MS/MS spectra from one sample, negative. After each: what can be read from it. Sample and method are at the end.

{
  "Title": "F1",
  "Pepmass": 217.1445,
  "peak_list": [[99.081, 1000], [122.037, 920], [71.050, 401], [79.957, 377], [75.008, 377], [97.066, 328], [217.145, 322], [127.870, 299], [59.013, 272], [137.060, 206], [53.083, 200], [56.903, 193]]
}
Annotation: C11H21O4-; most likely C11H22O4 as [M-H]-. No structure assigned.
Peaks:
  59.013 C2H3O2-
  71.050 C4H7O-
  75.008 C2H3O3-
  97.066 C6H9O-
  99.081 C6H11O-
  137.060 C8H9O2- loss of C3H12O2
  217.145 precursor

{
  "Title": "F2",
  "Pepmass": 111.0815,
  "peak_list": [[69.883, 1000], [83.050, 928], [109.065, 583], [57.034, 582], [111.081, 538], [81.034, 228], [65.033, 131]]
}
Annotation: C7H11O-; most likely C7H12O as [M-H]-. No structure assigned.
Peaks:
  57.034 C3H5O- loss of C4H6
  81.034 C5H5O- loss of C2H6
  83.050 C5H7O- loss of C2H4
  111.081 precursor

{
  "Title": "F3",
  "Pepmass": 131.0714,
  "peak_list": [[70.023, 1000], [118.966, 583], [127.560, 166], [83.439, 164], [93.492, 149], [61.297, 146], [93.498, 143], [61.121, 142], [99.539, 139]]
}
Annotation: Ion formula C6H11O3-; adduct and structure open. Much of the strong signal is not assigned to this ion.

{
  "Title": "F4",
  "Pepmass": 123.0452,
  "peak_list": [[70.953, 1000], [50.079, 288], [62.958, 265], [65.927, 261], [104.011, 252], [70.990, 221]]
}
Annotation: Tentative composition C7H7O2-. Much of the strong signal is not assigned to this ion.

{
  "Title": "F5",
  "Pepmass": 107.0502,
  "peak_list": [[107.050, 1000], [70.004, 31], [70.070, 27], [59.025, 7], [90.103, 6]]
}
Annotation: Tentative composition C7H7O-.

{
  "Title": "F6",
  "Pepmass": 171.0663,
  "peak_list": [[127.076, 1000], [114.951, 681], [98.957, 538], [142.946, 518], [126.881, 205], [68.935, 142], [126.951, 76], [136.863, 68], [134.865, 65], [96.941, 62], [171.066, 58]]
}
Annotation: C8H11O4-; most likely C8H12O4 as [M-H]-. No structure assigned. Much of the strong signal is not assigned to this ion.

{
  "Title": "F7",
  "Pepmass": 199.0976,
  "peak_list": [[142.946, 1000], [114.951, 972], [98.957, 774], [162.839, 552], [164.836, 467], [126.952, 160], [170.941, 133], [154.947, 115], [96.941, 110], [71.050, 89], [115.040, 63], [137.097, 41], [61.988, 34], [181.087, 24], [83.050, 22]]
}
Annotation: Tentative composition C10H15O4-. Much of the strong signal is not assigned to this ion.

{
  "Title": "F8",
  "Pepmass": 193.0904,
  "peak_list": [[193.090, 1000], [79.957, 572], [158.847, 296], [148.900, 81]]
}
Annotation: Tentative composition C8H17O3S-.
Candidates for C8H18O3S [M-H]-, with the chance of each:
  octane-1-sulfonic acid, CCCCCCCCS(=O)(=O)O, p=0.41
  something else, p=0.59

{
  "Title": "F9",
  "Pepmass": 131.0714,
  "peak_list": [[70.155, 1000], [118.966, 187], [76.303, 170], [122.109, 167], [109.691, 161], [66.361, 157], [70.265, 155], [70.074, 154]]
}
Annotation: Ion formula C6H11O3-; adduct and structure open. Much of the strong signal is not assigned to this ion.

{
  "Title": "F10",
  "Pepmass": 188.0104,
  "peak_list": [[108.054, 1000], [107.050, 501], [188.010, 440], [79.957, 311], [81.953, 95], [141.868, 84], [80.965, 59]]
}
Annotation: Neutral losses: SO3 to 108.054.

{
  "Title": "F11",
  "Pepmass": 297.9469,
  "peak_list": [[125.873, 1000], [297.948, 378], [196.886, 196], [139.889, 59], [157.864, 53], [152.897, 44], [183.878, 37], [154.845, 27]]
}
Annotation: Likely inorganic or metal-containing ion.

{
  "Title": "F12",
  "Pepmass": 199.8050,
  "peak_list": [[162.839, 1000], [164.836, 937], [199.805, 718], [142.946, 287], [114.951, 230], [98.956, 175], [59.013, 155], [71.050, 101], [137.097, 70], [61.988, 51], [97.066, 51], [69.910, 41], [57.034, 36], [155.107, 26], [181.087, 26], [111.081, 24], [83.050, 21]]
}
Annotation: Likely inorganic or metal-containing ion.

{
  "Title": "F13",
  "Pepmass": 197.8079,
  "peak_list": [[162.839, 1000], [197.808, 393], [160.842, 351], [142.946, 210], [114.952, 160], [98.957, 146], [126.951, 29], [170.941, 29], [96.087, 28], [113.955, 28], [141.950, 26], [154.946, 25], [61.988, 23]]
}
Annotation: Likely inorganic or metal-containing ion.

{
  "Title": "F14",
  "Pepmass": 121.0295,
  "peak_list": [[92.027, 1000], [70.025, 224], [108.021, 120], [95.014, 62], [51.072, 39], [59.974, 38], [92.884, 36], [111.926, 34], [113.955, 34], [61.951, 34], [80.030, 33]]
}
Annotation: [M-H]- of C7H6O2; best candidate, uncertain: 4-hydroxybenzaldehyde, O=Cc1ccc(O)cc1.
Peaks:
  92.027 C6H4O-•
  95.014 C5H3O2- loss of C2H2
  108.021 C6H4O2-•
Candidates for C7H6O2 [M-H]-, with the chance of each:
  4-hydroxybenzaldehyde, O=Cc1ccc(O)cc1, p=0.53
  2-Hydroxybenzaldehyde, O=Cc1ccccc1O, p=0.04
  something else, p=0.43

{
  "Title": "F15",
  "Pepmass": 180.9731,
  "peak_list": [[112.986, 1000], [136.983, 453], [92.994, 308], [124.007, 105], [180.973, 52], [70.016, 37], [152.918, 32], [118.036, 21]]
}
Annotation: Likely inorganic or metal-containing ion.

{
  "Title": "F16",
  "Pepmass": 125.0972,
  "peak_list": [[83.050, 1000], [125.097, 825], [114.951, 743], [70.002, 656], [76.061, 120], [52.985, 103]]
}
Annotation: C8H13O-; most likely C8H14O as [M-H]-. No structure assigned.
